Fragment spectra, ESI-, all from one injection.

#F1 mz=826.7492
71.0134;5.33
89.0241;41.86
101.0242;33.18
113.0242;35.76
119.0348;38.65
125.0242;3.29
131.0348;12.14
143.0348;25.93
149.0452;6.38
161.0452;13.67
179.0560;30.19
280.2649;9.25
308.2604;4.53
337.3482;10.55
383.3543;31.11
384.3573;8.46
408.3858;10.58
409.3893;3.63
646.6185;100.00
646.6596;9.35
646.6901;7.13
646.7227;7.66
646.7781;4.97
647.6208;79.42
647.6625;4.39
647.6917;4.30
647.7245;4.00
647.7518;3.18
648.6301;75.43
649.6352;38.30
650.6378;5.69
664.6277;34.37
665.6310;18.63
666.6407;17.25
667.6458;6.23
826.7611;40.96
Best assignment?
Not annotated. The spectrum may be mixed. Elutes at 13.7 min.

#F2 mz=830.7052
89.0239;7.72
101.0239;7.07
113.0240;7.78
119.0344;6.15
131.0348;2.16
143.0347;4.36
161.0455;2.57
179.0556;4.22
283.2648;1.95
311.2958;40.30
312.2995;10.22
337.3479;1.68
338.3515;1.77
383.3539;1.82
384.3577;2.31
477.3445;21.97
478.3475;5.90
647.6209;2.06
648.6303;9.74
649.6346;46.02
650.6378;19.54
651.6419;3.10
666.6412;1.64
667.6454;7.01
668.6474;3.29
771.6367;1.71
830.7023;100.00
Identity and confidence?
Probably HexCer 42:0;O3, C48H95NO9, as [M-H]-. What was isolated is the M+2 isotope of that ion. The spectrum may be mixed. Elutes at 13.7 min.

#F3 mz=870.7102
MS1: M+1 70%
89.0240;21.41 <C3H5O3->
101.0240;18.73 <C4H5O3->
113.0241;19.56 <C5H5O3->
119.0347;19.73 <C4H7O4->
143.0347;15.16 <C6H7O4->
161.0453;12.82 <C6H9O5->
179.0560;18.02 <C6H11O6->
367.3589;12.49 <C24H47O2->
648.6326;37.08 <C42H82NO3->
649.6362;21.24
650.6455;17.37 <C42H84NO3->
651.6510;6.18
799.6726;13.31 <C47H91O9- loss of C3H5NO>
810.6727;56.69
810.7030;100.00
810.7645;57.96
810.8028;27.32
810.8682;41.09
810.8991;39.87
810.9318;16.77
811.6775;49.71
811.7073;49.78
811.7324;46.12
811.7677;29.13
811.8075;12.66
811.8698;38.62
811.9018;12.33
811.9381;5.73
812.6910;77.10
812.7139;86.62
812.7781;14.47
812.8175;9.89
812.8770;27.59
813.0296;5.84
813.7038;96.53
814.7072;34.06
Annotation?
Probably HexCer 42:1;O2, C48H93NO8, as [M+CH3COO]-. Elutes at 13.8 min.

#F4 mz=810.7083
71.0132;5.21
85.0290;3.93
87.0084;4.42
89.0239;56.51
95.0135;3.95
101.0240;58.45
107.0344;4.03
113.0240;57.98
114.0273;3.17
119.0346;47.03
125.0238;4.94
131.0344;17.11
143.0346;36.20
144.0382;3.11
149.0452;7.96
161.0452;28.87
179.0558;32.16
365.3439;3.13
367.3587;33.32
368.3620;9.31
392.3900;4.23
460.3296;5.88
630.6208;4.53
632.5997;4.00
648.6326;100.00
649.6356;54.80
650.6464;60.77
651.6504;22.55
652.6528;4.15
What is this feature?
No annotation. The spectrum may be mixed. Elutes at 13.8 min.

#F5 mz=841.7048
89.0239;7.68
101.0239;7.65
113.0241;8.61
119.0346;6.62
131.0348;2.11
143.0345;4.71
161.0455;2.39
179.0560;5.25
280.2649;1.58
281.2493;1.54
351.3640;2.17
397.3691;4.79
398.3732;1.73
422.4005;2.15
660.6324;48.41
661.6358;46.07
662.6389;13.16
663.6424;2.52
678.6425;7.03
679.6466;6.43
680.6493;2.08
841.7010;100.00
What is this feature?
Probably HexCer 43:1;O3, C49H95NO9, as [M-H]-. What was isolated is the M+1 isotope of that ion. The spectrum may be mixed. Elutes at 13.8 min.

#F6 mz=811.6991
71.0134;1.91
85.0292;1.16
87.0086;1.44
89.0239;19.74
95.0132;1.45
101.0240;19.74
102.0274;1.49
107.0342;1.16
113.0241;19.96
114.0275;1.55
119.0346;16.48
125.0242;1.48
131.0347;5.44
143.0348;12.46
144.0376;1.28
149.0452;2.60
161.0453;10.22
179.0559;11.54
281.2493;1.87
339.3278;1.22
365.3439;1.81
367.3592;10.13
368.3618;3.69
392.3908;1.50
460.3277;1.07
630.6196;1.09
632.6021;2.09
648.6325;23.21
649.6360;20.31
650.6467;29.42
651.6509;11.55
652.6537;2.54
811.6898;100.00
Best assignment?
A weak lead: HexCer 42:1;O2, C48H93NO8, [M-H]-. What was isolated is the M+1 isotope of that ion. The spectrum may be mixed. Elutes at 13.8 min.

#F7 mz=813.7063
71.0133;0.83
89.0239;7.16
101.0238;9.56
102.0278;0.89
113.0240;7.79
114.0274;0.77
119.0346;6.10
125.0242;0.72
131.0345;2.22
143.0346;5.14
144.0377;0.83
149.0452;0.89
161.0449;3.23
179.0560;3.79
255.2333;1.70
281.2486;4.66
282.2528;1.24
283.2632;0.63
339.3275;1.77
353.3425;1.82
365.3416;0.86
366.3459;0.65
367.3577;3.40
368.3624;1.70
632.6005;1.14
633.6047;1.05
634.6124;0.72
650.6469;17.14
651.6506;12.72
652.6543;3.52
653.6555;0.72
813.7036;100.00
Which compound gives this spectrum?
Neutral losses: C6H10O5 to 651.6506. The spectrum may be mixed. Elutes at 13.8 min.

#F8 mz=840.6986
89.0238;8.36 <C3H5O3->
101.0240;8.06 <C4H5O3->
113.0240;8.03 <C5H5O3->
119.0346;6.89 <C4H7O4->
131.0344;2.38 <C5H7O4->
143.0346;5.36 <C6H7O4->
161.0452;2.84 <C6H9O5->
179.0560;5.41 <C6H11O6->
397.3698;5.48 <C25H49O3->
422.4009;2.02
660.6326;52.54 <C43H82NO3->
661.6356;33.91
662.6409;12.96
663.6472;3.03
678.6420;7.67 <C43H84NO4->
679.6459;4.59 <C47H83O2->
680.6524;1.73
840.6980;100.00 <precursor>
Annotation?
C49H94NO9-; most likely C49H95NO9 as [M-H]-. No structure assigned. The spectrum may be mixed. Elutes at 13.8 min.
